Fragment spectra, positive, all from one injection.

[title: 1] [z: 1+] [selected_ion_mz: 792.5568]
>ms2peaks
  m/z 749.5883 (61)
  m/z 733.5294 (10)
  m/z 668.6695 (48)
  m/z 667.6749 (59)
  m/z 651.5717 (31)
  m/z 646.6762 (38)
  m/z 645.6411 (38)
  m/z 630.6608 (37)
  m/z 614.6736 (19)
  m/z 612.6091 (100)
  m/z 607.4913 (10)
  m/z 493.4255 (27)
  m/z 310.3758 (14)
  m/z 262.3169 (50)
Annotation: Likely formula C45H78NO8P ([M+H]+, ion C45H79NO8P+). Some main peaks are unassigned, so the spectrum may be mixed. Retention 24.0 min.

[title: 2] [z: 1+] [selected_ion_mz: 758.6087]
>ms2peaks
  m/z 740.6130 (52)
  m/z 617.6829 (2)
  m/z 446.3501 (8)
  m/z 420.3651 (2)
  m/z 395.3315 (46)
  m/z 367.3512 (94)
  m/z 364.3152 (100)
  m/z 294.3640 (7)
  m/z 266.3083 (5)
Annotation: Probably PE 38:0, C43H86NO8P, as [M+H-H2O]+. (p = 0.77). Retention 24.1 min.

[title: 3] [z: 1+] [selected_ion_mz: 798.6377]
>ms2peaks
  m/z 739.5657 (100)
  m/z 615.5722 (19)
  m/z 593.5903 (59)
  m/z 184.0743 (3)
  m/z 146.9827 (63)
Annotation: Probably PC O-36:0, C44H90NO7P, as [M+Na]+. (p = 0.76). Retention 24.1 min.
Peak formulas, by exact mass: 739.5657 C41H81NaO7P+ loss of C3H9N; 593.5903 C39H77O3+; 146.9827 C2H5NaO4P+

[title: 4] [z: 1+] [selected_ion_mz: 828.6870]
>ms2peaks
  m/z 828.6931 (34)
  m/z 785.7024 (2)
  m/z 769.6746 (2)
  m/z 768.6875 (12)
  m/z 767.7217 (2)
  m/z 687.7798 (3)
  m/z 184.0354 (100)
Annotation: Tentative composition C48H95NO7P+. This scan alone may not settle the call. Retention 24.1 min.

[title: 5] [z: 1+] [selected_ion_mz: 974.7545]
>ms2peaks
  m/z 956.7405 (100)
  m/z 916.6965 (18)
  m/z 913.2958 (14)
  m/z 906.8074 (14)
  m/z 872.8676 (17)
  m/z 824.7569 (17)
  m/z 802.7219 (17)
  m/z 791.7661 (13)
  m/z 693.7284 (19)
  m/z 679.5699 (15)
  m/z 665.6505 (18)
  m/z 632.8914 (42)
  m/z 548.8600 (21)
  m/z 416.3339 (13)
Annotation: Tentative composition C54H104NO13+. Retention 24.2 min.

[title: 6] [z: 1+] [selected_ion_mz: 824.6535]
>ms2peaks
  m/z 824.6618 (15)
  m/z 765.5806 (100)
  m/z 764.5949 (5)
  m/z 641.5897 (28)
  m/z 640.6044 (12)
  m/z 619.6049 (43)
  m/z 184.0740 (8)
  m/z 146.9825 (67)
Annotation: Tentative composition C46H92NNaO7P+. (p = 0.64). Retention 24.2 min.
Peak formulas, by exact mass: 824.6618 C46H92NNaO7P+ precursor; 765.5806 C43H83NaO7P+ loss of C3H9N; 764.5949 C43H84NNaO6P+ loss of C3H8O; 641.5897 C43H77O3+; 146.9825 C2H5NaO4P+

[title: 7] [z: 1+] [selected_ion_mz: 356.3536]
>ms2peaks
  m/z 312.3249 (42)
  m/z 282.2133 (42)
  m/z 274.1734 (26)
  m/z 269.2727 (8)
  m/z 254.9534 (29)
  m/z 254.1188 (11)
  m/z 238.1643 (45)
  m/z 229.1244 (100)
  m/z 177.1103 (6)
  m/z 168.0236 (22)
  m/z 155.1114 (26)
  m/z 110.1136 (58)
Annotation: Tentative composition C22H46NO2+. Some main peaks are unassigned, so the spectrum may be mixed. Retention 24.2 min.

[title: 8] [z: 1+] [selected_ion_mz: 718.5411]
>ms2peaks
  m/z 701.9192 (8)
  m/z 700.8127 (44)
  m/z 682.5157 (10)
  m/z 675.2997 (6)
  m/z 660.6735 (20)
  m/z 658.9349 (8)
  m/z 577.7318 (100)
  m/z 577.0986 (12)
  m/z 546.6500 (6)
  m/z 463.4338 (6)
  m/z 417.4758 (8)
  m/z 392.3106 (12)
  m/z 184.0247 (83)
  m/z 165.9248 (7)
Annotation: Tentative composition C39H77NO8P+. Retention 24.2 min.

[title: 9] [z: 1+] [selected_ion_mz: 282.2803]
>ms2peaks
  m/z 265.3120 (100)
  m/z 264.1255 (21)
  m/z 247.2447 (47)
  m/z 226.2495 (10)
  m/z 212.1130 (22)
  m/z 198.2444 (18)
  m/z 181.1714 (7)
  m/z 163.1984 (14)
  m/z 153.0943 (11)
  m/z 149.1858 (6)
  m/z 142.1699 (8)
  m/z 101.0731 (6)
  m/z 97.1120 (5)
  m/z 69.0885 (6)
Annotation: Tentative composition C18H36NO+. Some main peaks are unassigned, so the spectrum may be mixed. Retention 24.3 min.

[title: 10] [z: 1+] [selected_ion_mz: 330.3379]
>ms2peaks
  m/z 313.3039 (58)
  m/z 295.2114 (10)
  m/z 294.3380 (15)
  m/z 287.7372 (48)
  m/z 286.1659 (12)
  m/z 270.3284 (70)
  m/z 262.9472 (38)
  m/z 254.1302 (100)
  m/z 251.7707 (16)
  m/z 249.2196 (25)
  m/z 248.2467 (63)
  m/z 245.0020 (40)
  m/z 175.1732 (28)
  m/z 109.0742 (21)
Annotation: Tentative composition C20H44NO2+. Some main peaks are unassigned, so the spectrum may be mixed. Retention 24.3 min.

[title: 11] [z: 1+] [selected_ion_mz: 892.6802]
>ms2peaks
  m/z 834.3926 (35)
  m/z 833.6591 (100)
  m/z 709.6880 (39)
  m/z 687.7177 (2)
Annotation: The ion is C50H96NNaO8P+. This scan alone may not settle the call. Retention 24.3 min.

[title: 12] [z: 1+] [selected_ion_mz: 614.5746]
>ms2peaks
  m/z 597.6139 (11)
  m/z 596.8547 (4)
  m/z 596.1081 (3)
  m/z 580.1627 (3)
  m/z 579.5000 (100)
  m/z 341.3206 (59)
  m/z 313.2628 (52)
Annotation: Tentative composition C37H76NO5+. This scan alone may not settle the call. Some main peaks are unassigned, so the spectrum may be mixed. Retention 24.4 min.

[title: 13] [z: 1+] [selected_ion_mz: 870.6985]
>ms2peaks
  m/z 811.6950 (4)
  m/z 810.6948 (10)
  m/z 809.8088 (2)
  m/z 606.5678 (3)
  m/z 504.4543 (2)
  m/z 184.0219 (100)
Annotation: Tentative composition C50H97NO8P+. Retention 24.4 min.

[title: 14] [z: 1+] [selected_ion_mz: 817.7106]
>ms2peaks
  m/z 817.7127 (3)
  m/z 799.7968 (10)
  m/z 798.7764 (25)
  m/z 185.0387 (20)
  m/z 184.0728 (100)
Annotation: Tentative composition C47H96N2O6P+. What was isolated is the M+2 isotope of that ion. Retention 24.4 min.

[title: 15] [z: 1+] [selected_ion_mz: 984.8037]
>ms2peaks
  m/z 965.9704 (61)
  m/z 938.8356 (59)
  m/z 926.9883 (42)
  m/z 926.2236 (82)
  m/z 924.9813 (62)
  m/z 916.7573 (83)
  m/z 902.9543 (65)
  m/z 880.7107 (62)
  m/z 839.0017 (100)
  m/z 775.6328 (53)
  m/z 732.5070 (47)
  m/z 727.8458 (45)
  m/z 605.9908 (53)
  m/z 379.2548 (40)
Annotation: Tentative composition C64H106NO6+. Retention 24.4 min.

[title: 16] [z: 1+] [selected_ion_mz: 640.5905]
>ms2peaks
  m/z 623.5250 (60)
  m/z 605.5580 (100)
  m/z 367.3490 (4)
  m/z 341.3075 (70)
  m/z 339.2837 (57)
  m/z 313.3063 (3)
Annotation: The ion is C39H78NO5+. This scan alone may not settle the call. Retention 24.4 min.

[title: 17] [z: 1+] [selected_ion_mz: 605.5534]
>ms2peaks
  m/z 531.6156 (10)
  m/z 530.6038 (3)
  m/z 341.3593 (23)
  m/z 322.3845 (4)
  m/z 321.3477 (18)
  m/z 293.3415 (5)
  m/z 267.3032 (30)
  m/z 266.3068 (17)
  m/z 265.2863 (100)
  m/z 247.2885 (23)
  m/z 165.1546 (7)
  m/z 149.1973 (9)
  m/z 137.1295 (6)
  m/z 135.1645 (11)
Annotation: Tentative composition C39H73O4+. This scan alone may not settle the call. Retention 24.5 min.

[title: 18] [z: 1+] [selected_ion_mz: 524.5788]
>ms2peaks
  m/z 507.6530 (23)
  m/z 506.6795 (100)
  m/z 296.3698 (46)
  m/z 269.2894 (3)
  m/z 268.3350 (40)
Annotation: Tentative composition C35H74NO+. This scan alone may not settle the call. Retention 24.5 min.

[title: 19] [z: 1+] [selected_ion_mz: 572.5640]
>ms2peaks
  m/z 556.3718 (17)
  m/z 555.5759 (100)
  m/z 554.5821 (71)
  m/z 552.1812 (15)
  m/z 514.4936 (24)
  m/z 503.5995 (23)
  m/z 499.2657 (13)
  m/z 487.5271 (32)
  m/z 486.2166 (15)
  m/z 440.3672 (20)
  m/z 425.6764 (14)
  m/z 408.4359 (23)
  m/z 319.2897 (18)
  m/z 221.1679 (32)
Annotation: Tentative composition C35H74NO4+. This scan alone may not settle the call. Retention 24.5 min.

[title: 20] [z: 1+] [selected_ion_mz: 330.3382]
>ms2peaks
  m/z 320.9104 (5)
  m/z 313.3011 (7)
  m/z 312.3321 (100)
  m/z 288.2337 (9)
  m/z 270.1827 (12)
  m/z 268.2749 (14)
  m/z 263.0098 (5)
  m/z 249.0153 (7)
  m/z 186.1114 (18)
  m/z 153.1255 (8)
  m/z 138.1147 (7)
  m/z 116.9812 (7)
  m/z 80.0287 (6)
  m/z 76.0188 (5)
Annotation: Tentative composition C20H44NO2+. Retention 24.6 min.

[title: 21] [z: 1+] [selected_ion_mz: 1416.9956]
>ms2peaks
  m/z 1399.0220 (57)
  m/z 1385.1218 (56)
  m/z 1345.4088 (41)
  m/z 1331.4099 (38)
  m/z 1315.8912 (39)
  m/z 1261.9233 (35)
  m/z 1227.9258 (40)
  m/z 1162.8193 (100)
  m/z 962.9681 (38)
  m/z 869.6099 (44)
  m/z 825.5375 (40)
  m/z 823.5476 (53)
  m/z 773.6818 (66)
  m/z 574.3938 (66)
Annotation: Tentative composition C77H144NO17P2+. Retention 24.7 min.

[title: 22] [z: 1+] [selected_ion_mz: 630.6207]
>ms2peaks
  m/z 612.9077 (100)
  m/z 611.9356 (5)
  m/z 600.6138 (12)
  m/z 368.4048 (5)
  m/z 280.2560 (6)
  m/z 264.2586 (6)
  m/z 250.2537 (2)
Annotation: Reads as inorganic or metal-containing ion. This scan alone may not settle the call. (p = 0.78). Retention 24.8 min.

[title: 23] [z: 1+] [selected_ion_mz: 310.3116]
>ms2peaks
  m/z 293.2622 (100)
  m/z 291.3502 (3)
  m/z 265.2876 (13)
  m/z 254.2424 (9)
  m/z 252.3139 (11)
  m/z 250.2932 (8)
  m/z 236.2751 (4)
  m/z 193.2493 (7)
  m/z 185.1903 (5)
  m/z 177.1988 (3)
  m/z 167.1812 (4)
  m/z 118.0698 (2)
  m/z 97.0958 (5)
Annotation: Tentative composition C20H40NO+. Some main peaks are unassigned, so the spectrum may be mixed. Retention 24.8 min.

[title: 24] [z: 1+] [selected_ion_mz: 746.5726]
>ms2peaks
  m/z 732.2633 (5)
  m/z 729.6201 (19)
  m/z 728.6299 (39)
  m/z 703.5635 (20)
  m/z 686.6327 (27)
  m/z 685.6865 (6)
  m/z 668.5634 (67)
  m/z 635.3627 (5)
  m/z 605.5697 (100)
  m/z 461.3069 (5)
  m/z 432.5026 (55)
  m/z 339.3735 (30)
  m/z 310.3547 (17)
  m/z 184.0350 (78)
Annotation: Tentative composition C41H81NO8P+. Retention 24.8 min.

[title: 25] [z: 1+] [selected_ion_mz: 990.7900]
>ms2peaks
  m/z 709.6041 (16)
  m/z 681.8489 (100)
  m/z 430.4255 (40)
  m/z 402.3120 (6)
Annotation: Tentative composition C57H110NNaO8P+. Some main peaks are unassigned, so the spectrum may be mixed. Retention 24.8 min.

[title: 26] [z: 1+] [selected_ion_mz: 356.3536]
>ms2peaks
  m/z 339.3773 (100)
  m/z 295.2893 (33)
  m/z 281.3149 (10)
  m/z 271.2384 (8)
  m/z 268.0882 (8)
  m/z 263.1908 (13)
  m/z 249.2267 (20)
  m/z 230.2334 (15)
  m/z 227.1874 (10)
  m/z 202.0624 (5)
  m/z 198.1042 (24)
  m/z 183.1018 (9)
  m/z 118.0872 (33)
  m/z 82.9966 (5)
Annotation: The ion is C22H46NO2+. Retention 24.8 min.

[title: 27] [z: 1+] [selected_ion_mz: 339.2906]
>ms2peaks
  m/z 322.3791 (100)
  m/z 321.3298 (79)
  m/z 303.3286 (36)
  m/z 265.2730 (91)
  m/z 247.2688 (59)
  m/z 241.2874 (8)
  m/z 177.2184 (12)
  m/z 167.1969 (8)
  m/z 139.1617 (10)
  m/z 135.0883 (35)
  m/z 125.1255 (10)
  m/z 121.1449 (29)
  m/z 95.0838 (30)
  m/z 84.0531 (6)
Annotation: The ion is C21H39O3+. This scan alone may not settle the call. Some main peaks are unassigned, so the spectrum may be mixed. Retention 24.8 min.

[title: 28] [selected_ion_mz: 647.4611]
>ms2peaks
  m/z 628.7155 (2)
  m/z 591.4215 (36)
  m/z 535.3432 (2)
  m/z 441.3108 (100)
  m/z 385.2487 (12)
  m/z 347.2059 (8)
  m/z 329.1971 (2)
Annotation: The ion is C42H64O3P+. This scan alone may not settle the call. Retention 24.9 min.

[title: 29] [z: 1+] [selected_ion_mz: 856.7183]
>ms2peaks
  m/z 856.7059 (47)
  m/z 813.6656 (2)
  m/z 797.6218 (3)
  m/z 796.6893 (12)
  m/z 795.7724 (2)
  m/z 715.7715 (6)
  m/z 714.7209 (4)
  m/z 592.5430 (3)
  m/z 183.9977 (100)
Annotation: Tentative composition C50H99NO7P+. This scan alone may not settle the call. Some main peaks are unassigned, so the spectrum may be mixed. Retention 24.9 min.

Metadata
Source: Homo sapiens
Mass spectrometer: LTQ Orbitrap Velos
Study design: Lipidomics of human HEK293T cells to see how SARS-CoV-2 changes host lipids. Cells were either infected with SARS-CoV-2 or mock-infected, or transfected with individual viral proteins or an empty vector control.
Sample: treatment: viral protein orf8 plasmid; strain: HEK293T; material: cells; time: 48 h
Dataset: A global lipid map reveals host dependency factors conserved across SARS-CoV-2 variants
